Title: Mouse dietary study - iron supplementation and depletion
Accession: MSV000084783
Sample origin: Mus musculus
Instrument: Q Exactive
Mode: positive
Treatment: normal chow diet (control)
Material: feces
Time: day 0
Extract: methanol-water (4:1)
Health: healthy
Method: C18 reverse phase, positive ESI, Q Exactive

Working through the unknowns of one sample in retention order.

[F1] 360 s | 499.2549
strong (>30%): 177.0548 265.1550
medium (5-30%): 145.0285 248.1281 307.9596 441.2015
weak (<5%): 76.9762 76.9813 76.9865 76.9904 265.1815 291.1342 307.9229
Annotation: Formula candidates: C26H35N4O6+ (73% of fragment height).

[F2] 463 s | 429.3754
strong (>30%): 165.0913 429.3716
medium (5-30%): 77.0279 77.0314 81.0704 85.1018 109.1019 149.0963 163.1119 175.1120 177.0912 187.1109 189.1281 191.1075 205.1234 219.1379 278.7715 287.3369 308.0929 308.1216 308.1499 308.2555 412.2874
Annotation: Ion formula probably C29H49O2+. This scan alone may not settle the call. (p = 0.79).
Annotated peaks: 81.0704: C6H9+ | 85.1018: C6H13+ | 109.1019: C8H13+ | 149.0963: C10H13O+ | 163.1119: C11H15O+ | 165.0913: C10H13O2+ | 175.1120: C12H15O+ | 177.0912: C11H13O2+ | 189.1281: C13H17O+ | 191.1075: C12H15O2+ | 205.1234: C13H17O2+ | 219.1379: C14H19O2+ | 429.3716: C29H49O2+ (precursor)
Structure candidates for C29H48O2 [M+H]+, most likely first: C=C(C)CCCC(C)CCCC(C)CCCC1(C)CCc2c(C)c(O)c(C)c(C)c2O1: 0.27 | Cc1c(C)c2c(c(C)c1O)CCC(C)(CCCC(C)CCCC(C)CCC1CC1C)O2: 0.03 | not listed: 0.70

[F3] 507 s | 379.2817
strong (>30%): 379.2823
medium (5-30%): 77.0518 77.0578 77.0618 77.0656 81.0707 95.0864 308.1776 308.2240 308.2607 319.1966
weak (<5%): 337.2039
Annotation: Ion formula probably C21H40NaO4+. This ion alone may not settle the call.

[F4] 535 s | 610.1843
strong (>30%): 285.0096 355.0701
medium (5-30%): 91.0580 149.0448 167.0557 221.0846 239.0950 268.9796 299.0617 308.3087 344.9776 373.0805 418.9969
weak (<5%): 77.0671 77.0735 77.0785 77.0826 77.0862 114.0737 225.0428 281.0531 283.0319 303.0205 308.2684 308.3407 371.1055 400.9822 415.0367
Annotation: Reads as siloxane background ion. (p = 0.95)
